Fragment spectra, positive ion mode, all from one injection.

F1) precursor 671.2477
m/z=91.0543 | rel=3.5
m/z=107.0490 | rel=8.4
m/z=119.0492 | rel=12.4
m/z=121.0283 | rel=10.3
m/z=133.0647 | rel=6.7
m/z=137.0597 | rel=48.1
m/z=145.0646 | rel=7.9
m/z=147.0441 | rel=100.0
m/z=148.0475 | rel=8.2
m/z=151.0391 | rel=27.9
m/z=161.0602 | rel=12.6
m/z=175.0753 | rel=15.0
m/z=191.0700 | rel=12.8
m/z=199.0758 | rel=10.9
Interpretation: No confident formula. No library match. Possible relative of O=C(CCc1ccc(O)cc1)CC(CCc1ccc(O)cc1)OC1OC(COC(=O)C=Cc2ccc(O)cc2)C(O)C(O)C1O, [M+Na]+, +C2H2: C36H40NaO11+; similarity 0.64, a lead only. RT = 3.9 min

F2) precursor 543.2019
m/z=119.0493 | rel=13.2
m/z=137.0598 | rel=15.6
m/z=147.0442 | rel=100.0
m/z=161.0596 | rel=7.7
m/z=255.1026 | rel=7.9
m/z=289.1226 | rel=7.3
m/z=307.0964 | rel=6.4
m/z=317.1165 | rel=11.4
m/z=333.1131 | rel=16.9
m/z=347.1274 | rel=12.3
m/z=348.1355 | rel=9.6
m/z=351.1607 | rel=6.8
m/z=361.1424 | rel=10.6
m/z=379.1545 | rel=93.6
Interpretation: Best ion formula, uncertain: C32H31O8+. Estimated probability 0.59. RT = 3.9 min.
Annotated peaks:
  379.1545 C23H23O5+
  361.1424 C23H21O4+
  351.1607 C22H23O4+
  347.1274 C22H19O4+
  333.1131 C21H17O4+
  317.1165 C21H17O3+
  307.0964 C19H15O4+
  289.1226 C20H17O2+
  255.1026 C16H15O3+
  161.0596 C10H9O2+
  147.0442 C9H7O2+
  137.0598 C8H9O2+
  119.0493 C8H7O+

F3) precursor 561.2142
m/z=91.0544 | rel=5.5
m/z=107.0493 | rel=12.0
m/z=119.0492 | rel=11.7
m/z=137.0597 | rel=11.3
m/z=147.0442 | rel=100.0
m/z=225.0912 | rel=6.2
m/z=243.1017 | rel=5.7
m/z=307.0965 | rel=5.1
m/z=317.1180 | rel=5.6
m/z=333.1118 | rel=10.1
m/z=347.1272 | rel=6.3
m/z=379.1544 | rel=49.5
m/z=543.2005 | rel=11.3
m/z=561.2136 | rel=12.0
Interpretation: Ranked ion formulas (unconfirmed): C32H33O9+ (score 0.64, explains 97%); C33H29N4O5+ (score 0.11, explains 94%). The first would be C32H32O9 as [M+H]+. If C32H33O9+: fragments: 543.2005 C32H31O8+, 379.1544 C23H23O5+, 347.1272 C22H19O4+, 333.1118 C21H17O4+, 317.1180 C21H17O3+, 307.0965 C19H15O4+, 243.1017 C15H15O3+, 225.0912 C15H13O2+, 147.0442 C9H7O2+, 137.0597 C8H9O2+, 119.0492 C8H7O+, 107.0493 C7H7O+, 91.0544 C7H7+. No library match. RT = 3.9 min

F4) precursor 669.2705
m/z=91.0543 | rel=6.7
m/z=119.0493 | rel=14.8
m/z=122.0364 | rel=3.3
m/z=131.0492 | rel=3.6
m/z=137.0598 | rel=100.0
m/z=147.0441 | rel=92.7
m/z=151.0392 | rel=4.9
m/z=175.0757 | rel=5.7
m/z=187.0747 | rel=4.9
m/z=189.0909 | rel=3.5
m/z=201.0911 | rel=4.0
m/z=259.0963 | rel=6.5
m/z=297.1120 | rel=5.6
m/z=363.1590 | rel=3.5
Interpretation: Likely formula C39H40O10 ([M+H]+, ion C39H41O10+). Estimated probability 0.77. RT = 4.0 min.
Annotated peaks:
  297.1120 C18H17O4+
  259.0963 C15H15O4+
  187.0747 C12H11O2+
  175.0757 C11H11O2+
  151.0392 C8H7O3+
  147.0441 C9H7O2+
  137.0598 C8H9O2+
  119.0493 C8H7O+
  91.0543 C7H7+

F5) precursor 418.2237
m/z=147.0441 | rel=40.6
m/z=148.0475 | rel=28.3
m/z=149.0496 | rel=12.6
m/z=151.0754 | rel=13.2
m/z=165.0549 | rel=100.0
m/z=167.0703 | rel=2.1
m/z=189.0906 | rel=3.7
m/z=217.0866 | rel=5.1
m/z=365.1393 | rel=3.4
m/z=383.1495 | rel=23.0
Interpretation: Best ion formula, uncertain: C23H32NO6+. Estimated probability 0.59. RT = 4.0 min.
Annotated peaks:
  217.0866 C13H13O3+
  165.0549 C9H9O3+
  151.0754 C9H11O2+
  147.0441 C9H7O2+

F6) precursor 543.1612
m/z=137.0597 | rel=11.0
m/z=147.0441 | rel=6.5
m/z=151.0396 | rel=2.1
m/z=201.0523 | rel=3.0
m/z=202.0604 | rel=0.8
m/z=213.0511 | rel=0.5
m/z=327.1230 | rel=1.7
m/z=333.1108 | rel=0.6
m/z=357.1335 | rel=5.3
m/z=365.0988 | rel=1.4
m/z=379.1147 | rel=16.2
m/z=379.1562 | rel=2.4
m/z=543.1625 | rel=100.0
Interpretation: Likely formula C29H28O9 ([M+Na]+, ion C29H28NaO9+). This ion alone may not settle the call. Estimated probability 0.77. RT = 4.0 min.
Annotated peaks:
  543.1625 C29H28NaO9+ precursor
  379.1147 C20H20NaO6+
  365.0988 C19H18NaO6+
  357.1335 C20H21O6+
  327.1230 C19H19O5+
  201.0523 C10H10NaO3+
  151.0396 C8H7O3+
  147.0441 C9H7O2+
  137.0597 C8H9O2+

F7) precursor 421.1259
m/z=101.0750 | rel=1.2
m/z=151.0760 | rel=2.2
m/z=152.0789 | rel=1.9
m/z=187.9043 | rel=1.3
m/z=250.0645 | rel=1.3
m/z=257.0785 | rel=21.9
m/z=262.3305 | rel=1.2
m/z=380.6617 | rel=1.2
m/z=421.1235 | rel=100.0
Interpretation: Low-mass fragments fit 151.0760 C9H11O2+. No confident formula. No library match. RT = 4.0 min

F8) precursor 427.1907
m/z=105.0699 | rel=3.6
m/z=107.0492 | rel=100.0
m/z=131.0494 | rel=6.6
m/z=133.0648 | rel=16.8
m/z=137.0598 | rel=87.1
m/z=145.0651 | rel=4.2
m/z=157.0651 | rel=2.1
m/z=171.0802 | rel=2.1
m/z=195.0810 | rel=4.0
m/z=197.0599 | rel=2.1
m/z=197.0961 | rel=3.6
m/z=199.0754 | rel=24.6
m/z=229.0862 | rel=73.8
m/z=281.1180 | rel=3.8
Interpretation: Best ion formula, uncertain: C28H27O4+. Estimated probability 0.62. RT = 4.0 min.
Annotated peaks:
  229.0862 C14H13O3+
  199.0754 C13H11O2+
  145.0651 C10H9O+
  137.0598 C8H9O2+
  133.0648 C9H9O+
  131.0494 C9H7O+
  107.0492 C7H7O+

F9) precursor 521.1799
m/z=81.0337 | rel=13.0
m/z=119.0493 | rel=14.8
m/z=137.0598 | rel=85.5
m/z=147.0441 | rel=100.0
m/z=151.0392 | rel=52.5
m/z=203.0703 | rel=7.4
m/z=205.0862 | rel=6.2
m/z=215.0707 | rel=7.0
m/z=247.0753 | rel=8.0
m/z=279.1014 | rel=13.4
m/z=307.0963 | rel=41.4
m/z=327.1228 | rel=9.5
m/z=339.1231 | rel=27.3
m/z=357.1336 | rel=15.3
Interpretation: Likely formula C29H28O9 ([M+H]+, ion C29H29O9+). Estimated probability 0.86. RT = 4.0 min.
Annotated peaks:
  357.1336 C20H21O6+
  339.1231 C20H19O5+
  327.1228 C19H19O5+
  307.0963 C19H15O4+
  279.1014 C18H15O3+
  247.0753 C17H11O2+
  215.0707 C13H11O3+
  205.0862 C12H13O3+
  203.0703 C12H11O3+
  151.0392 C8H7O3+
  147.0441 C9H7O2+
  137.0598 C8H9O2+
  119.0493 C8H7O+
  81.0337 C5H5O+

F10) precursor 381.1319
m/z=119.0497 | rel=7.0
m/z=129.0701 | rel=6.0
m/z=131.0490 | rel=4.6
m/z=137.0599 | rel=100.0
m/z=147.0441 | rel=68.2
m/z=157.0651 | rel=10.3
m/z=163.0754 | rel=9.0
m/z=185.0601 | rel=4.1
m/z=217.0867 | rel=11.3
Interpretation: Ranked ion formulas (unconfirmed): C15H26O9P+ (score 0.71, explains 96%); C16H22N4O5P+ (score 0.11, explains 100%). The first would be C15H25O9P as [M+H]+. If C15H26O9P+: main product ions: 217.0867 C13H13O3+, 185.0601 C12H9O2+, 163.0754 C10H11O2+, 157.0651 C11H9O+, 147.0441 C9H7O2+, 137.0599 C8H9O2+, 131.0490 C9H7O+, 129.0701 C10H9+, 119.0497 C8H7O+. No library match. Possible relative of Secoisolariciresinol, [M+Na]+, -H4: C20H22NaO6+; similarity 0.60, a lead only. RT = 4.1 min

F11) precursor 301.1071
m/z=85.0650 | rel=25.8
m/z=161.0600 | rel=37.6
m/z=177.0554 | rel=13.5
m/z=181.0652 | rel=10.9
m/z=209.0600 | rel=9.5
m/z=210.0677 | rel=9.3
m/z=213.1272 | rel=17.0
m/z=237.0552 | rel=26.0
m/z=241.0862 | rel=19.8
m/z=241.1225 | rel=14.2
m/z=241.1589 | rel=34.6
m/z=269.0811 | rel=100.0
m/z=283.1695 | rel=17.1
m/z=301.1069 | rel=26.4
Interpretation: Best ion formula, uncertain: C17H17O5+. Estimated probability 0.83. RT = 4.1 min.
Annotated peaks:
  301.1069 C17H17O5+ precursor
  269.0811 C16H13O4+
  241.0862 C15H13O3+
  237.0552 C15H9O3+
  213.1272 C15H17O+
  209.0600 C14H9O2+
  181.0652 C13H9O+
  177.0554 C10H9O3+
  161.0600 C10H9O2+
  85.0650 C5H9O+

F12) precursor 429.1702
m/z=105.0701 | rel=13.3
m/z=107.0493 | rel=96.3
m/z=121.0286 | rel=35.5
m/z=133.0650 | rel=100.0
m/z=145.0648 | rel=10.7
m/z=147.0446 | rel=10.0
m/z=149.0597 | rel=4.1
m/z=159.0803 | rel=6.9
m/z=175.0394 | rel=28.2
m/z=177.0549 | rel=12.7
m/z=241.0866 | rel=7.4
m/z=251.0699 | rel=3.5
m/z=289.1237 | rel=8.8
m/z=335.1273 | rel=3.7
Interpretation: Best ion formula, uncertain: C27H25O5+. Estimated probability 0.59. RT = 4.1 min.
Annotated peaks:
  289.1237 C20H17O2+
  241.0866 C15H13O3+
  177.0549 C10H9O3+
  175.0394 C10H7O3+
  159.0803 C11H11O+
  149.0597 C9H9O2+
  147.0446 C9H7O2+
  145.0648 C10H9O+
  133.0650 C9H9O+
  121.0286 C7H5O2+
  107.0493 C7H7O+
  105.0701 C8H9+

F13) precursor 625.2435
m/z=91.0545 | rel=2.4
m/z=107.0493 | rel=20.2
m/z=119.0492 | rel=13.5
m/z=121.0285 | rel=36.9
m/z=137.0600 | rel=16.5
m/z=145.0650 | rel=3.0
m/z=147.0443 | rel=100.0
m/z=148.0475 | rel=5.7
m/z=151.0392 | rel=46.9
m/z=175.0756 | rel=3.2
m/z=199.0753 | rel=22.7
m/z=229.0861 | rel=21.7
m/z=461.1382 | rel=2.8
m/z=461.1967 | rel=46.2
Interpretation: Ranked ion formulas (unconfirmed): C37H37O9+ (score 0.60, explains 92%). The first would be C37H36O9 as [M+H]+. If C37H37O9+: main product ions: 461.1967 C28H29O6+, 229.0861 C14H13O3+, 199.0753 C13H11O2+, 151.0392 C8H7O3+, 147.0443 C9H7O2+, 137.0600 C8H9O2+, 121.0285 C7H5O2+, 119.0492 C8H7O+, 107.0493 C7H7O+. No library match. RT = 4.1 min

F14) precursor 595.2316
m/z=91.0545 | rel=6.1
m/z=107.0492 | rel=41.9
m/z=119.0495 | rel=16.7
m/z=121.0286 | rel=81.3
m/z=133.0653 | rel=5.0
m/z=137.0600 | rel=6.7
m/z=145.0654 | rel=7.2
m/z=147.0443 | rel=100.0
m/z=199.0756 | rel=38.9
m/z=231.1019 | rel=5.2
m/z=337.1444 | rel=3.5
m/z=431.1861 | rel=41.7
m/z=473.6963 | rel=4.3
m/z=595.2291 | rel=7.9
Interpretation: Low-mass fragments fit 107.0492 C7H7O+, 91.0545 C7H7+. Ranked ion formulas (unconfirmed): C29H40O11P+ (score 0.20, explains 89%); C36H35O8+ (score 0.10, explains 89%); C34H36NaO8+ (score 0.09, explains 89%). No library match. RT = 4.1 min

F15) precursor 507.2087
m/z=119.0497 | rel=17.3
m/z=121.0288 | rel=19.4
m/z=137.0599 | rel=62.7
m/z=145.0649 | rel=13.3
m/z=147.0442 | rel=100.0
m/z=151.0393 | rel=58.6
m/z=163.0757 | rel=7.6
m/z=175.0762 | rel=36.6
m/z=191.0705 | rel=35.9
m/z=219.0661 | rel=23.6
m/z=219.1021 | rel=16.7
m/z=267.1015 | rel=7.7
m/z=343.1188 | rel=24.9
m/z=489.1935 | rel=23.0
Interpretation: Ranked ion formulas (unconfirmed): C22H35O13+ (score 0.80, explains 89%). The first would be C22H34O13 as [M+H]+. If C22H35O13+: fragment formulas: 343.1188 C19H19O6+, 267.1015 C17H15O3+, 219.1021 C13H15O3+, 219.0661 C12H11O4+, 191.0705 C11H11O3+, 175.0762 C11H11O2+, 163.0757 C10H11O2+, 151.0393 C8H7O3+, 147.0442 C9H7O2+, 145.0649 C10H9O+, 137.0599 C8H9O2+, 121.0288 C7H5O2+, 119.0497 C8H7O+. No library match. RT = 4.2 min

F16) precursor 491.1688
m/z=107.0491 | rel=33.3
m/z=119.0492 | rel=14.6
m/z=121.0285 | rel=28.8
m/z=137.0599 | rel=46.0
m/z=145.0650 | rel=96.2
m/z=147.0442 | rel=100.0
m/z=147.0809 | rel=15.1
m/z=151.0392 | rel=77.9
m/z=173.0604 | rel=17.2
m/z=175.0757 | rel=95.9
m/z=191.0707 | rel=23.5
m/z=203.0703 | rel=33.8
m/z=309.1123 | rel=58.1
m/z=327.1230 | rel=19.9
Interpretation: Low-mass fragments fit 107.0491 C7H7O+. Ranked ion formulas (unconfirmed): C21H32O11P+ (score 0.26, explains 100%); C26H28NaO8+ (score 0.10, explains 100%); C28H27O8+ (score 0.08, explains 100%). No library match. RT = 4.2 min

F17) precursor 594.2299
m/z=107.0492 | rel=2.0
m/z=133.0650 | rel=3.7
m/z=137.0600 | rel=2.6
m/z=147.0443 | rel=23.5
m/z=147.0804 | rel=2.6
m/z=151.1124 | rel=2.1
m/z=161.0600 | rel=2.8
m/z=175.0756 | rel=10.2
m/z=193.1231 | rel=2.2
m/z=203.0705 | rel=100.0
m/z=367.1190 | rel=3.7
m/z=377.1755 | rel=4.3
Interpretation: Ranked ion formulas (unconfirmed): C25H41NO13P+ (score 0.11, explains 100%); C27H36N3O12+ (score 0.10, explains 100%). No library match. RT = 4.2 min

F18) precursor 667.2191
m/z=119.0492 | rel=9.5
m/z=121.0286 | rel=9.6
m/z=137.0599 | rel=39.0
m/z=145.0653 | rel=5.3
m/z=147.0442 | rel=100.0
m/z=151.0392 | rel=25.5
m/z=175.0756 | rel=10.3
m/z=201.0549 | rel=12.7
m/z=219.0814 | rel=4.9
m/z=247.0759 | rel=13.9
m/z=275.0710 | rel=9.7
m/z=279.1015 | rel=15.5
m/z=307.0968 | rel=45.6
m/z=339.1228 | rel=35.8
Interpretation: Ranked ion formulas (unconfirmed): C38H35O11+ (score 0.52, explains 97%). The first would be C38H34O11 as [M+H]+. If C38H35O11+: fragment formulas: 339.1228 C20H19O5+, 307.0968 C19H15O4+, 279.1015 C18H15O3+, 275.0710 C18H11O3+, 247.0759 C17H11O2+, 219.0814 C16H11O+, 201.0549 C12H9O3+, 175.0756 C11H11O2+, 151.0392 C8H7O3+, 147.0442 C9H7O2+, 145.0653 C10H9O+, 137.0599 C8H9O2+, 121.0286 C7H5O2+, 119.0492 C8H7O+. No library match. RT = 4.2 min

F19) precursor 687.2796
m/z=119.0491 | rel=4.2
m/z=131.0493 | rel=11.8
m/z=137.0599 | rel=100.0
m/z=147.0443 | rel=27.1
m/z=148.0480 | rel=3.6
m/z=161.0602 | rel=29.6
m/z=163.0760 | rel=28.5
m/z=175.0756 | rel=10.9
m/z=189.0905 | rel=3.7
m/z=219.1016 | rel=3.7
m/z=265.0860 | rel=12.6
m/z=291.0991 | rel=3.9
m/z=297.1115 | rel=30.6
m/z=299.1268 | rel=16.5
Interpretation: Ranked ion formulas (unconfirmed): C39H43O11+ (score 0.45, explains 89%). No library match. RT = 4.2 min

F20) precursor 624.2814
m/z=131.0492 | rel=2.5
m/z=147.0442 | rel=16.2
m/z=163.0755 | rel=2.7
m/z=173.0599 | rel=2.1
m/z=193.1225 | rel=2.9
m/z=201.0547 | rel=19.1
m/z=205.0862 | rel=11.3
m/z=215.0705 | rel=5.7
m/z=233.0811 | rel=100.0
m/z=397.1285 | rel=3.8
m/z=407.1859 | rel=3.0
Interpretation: Ranked ion formulas (unconfirmed): C34H42NO10+ (score 0.55, explains 100%). If C34H42NO10+: assigned ions: 233.0811 C13H13O4+, 215.0705 C13H11O3+, 205.0862 C12H13O3+, 201.0547 C12H9O3+, 147.0442 C9H7O2+. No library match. RT = 4.2 min

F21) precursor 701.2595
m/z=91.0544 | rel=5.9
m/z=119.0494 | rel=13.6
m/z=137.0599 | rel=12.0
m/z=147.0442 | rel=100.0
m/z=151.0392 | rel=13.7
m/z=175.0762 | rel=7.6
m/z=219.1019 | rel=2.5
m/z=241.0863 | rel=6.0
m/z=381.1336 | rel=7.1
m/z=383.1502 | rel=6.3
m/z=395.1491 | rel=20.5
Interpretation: Likely formula C39H40O12 ([M+H]+, ion C39H41O12+). Estimated probability 0.80. RT = 4.3 min.
Annotated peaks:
  395.1491 C23H23O6+
  383.1502 C22H23O6+
  381.1336 C22H21O6+
  241.0863 C15H13O3+
  175.0762 C11H11O2+
  151.0392 C8H7O3+
  147.0442 C9H7O2+
  137.0599 C8H9O2+
  119.0494 C8H7O+
  91.0544 C7H7+

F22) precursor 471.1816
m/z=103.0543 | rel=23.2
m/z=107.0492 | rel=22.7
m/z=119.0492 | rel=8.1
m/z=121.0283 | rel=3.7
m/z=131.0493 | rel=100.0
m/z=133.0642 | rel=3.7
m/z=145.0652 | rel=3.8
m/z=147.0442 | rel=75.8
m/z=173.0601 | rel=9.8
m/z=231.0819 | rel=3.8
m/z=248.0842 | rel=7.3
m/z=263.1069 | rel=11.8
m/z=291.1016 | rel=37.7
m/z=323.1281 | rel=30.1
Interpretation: Best ion formula, uncertain: C29H27O6+. Estimated probability 0.51. RT = 4.3 min.
Annotated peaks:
  323.1281 C20H19O4+
  291.1016 C19H15O3+
  263.1069 C18H15O2+
  173.0601 C11H9O2+
  147.0442 C9H7O2+
  131.0493 C9H7O+
  119.0492 C8H7O+
  107.0492 C7H7O+
  103.0543 C8H7+

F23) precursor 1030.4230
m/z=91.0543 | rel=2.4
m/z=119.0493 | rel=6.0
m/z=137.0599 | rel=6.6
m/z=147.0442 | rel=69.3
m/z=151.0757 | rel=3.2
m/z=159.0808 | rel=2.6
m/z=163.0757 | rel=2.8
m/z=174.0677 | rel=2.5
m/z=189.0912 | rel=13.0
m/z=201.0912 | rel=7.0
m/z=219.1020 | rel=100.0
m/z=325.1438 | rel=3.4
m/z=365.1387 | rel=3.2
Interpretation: Likely Lariciresinol p-coumarate, COc1cc(CC2COC(c3ccc(O)c(OC)c3)C2COC(=O)C=Cc2ccc(O)cc2)ccc1O or a close isomer (C29H30O8, [2M+NH4]+). This ion alone may not settle the call. Estimated probability 0.81. RT = 4.3 min.
Annotated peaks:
  219.1020 C13H15O3+
  201.0912 C13H13O2+
  189.0912 C12H13O2+
  147.0442 C9H7O2+
  137.0599 C8H9O2+
  119.0493 C8H7O+

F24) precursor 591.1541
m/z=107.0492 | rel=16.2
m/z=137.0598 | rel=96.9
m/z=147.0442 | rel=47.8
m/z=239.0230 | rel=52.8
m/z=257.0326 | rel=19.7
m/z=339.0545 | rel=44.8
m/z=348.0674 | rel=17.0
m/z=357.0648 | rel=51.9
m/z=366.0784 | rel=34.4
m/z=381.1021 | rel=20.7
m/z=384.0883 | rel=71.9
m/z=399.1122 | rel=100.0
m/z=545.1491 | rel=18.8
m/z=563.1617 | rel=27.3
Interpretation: Losses from the precursor: CH2O2 to 545.1491. Low-mass fragments fit 107.0492 C7H7O+. Ranked ion formulas (unconfirmed): C28H31O12S+ (score 0.25, explains 95%). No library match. RT = 4.3 min

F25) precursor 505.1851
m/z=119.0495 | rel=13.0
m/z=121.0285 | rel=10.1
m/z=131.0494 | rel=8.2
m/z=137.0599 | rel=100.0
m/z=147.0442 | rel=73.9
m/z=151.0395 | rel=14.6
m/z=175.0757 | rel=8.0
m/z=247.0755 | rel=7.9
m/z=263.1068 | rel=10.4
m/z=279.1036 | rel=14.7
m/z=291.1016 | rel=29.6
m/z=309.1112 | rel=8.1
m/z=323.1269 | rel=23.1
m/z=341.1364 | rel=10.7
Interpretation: Best ion formula, uncertain: C29H29O8+. Estimated probability 0.81. RT = 4.3 min.
Annotated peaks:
  323.1269 C20H19O4+
  309.1112 C19H17O4+
  291.1016 C19H15O3+
  263.1068 C18H15O2+
  247.0755 C17H11O2+
  175.0757 C11H11O2+
  151.0395 C8H7O3+
  147.0442 C9H7O2+
  137.0599 C8H9O2+
  131.0494 C9H7O+
  121.0285 C7H5O2+
  119.0495 C8H7O+

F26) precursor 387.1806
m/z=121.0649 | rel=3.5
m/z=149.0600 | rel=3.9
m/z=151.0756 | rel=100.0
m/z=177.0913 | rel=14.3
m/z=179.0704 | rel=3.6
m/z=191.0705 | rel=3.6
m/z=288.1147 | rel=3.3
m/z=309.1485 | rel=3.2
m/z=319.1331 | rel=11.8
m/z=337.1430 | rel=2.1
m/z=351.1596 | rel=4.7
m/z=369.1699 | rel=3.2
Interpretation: [M+H]+ of C22H26O6; best candidate, uncertain: Arctigenin methyl ether, COc1ccc(CC2COC(=O)C2Cc2ccc(OC)c(OC)c2)cc1OC. Likely class: Furanoid lignans. Estimated probability 0.53. RT = 4.3 min.
Candidates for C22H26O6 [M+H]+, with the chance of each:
  Arctigenin methyl ether, COc1ccc(CC2COC(=O)C2Cc2ccc(OC)c(OC)c2)cc1OC, p=0.53
  none of these, p=0.47
Annotated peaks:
  351.1596 C22H23O4+
  319.1331 C21H19O3+
  177.0913 C11H13O2+
  151.0756 C9H11O2+

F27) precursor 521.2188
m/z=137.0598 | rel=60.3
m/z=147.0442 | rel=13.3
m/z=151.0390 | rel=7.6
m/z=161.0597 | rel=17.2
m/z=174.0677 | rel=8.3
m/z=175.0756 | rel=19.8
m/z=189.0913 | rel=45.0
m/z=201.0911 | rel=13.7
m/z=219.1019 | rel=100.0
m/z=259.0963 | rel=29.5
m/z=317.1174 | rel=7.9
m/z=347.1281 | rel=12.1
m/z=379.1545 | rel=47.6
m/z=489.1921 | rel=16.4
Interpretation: Best ion formula, uncertain: C30H33O8+. Estimated probability 0.59. RT = 4.4 min.
Annotated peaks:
  489.1921 C29H29O7+
  379.1545 C23H23O5+
  347.1281 C22H19O4+
  317.1174 C21H17O3+
  259.0963 C15H15O4+
  219.1019 C13H15O3+
  201.0911 C13H13O2+
  189.0913 C12H13O2+
  175.0756 C11H11O2+
  161.0597 C10H9O2+
  151.0390 C8H7O3+
  147.0442 C9H7O2+
  137.0598 C8H9O2+

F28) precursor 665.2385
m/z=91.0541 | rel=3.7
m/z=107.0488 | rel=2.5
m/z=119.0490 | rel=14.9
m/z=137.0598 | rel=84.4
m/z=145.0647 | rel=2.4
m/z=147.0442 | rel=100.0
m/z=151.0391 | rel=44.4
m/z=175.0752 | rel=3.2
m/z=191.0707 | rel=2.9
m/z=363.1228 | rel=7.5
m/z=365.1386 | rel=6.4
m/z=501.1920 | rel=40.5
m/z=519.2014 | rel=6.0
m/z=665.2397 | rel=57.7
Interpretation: Best ion formula, uncertain: C39H37O10+. Estimated probability 0.59. RT = 4.4 min.
Annotated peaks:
  665.2397 C39H37O10+ precursor
  519.2014 C30H31O8+
  501.1920 C30H29O7+
  365.1386 C22H21O5+
  363.1228 C22H19O5+
  151.0391 C8H7O3+
  147.0442 C9H7O2+
  137.0598 C8H9O2+
  119.0490 C8H7O+

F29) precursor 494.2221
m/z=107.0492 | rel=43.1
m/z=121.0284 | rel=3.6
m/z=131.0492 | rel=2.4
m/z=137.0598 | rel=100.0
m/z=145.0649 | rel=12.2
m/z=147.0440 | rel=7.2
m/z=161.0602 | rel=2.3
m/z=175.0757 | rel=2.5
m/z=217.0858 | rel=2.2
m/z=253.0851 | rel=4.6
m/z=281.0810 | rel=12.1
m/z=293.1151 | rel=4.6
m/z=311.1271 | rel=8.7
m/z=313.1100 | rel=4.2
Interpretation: Low-mass fragments fit 107.0492 C7H7O+. No confident formula. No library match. RT = 4.4 min

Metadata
Organism: Cucumis melo
Mass spectrometer: Q Exactive
Study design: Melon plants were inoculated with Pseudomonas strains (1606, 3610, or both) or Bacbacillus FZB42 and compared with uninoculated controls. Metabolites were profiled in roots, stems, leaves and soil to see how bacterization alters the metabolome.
Run details: material: root; treatment: Bacillus FZB42
Data set: bacterized plants
Tags: Bacterized plants
MassIVE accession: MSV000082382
